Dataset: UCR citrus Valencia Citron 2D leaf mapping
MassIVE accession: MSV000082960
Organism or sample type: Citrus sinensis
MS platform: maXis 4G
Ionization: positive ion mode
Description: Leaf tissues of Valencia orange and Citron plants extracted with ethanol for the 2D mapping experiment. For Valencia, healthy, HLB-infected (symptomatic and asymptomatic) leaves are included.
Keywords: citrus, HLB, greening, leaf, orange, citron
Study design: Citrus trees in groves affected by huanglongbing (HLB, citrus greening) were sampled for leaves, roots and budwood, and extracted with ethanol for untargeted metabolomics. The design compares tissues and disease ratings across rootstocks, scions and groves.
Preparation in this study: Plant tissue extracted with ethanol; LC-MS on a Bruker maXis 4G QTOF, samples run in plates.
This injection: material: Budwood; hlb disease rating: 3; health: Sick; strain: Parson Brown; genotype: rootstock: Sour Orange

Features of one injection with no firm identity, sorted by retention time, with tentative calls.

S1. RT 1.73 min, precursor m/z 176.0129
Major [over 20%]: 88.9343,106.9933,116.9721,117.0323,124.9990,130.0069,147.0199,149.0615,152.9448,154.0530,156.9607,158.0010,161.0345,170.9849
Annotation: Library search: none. Formula: undetermined. Mass differences fit H2O to 158.0010, CH2O2 to 130.0069.

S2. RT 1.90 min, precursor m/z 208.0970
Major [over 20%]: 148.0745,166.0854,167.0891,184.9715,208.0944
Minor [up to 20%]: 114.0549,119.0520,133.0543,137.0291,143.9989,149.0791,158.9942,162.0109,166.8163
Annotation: Likely formula C11H13NO3 ([M+H]+, ion C11H14NO3+).

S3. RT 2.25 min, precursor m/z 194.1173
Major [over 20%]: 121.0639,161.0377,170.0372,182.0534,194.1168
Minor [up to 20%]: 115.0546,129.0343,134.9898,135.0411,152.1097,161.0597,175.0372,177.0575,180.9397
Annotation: Tentative composition C11H16NO2+. The call may need more than this one scan. Some main peaks are unassigned, so the spectrum may be mixed.

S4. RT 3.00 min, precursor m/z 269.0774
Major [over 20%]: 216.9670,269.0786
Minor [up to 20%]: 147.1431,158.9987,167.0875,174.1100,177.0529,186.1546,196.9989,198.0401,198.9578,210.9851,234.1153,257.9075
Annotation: Tentative composition C14H14NaO4+. Another ion of the same compound would help confirm this.

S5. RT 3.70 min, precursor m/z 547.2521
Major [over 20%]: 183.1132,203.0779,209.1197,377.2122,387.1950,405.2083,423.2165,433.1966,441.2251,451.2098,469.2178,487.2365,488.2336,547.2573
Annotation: Tentative composition C29H39O10+.

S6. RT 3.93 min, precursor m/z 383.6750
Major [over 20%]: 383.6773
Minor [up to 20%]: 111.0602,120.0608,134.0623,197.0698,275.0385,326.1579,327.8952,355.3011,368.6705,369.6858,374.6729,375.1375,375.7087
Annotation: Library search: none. Formula: undetermined.

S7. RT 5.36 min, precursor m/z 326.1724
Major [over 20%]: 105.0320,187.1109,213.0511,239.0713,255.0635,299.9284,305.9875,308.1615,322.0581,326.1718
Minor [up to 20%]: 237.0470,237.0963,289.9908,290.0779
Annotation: Composition C20H24NO3+; not identified further. This scan alone may not settle the call. Some main peaks are unassigned, so the spectrum may be mixed.

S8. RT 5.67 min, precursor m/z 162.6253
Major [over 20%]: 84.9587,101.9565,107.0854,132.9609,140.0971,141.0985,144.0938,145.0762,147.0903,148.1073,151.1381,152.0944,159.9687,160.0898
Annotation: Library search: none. Formula: undetermined.

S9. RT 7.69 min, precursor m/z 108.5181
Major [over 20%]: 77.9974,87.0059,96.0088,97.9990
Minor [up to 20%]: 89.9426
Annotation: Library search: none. Formula: undetermined.

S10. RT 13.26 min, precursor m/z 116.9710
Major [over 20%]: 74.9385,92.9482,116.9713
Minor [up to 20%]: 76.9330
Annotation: Likely inorganic or metal-containing ion. This scan alone may not settle the call.
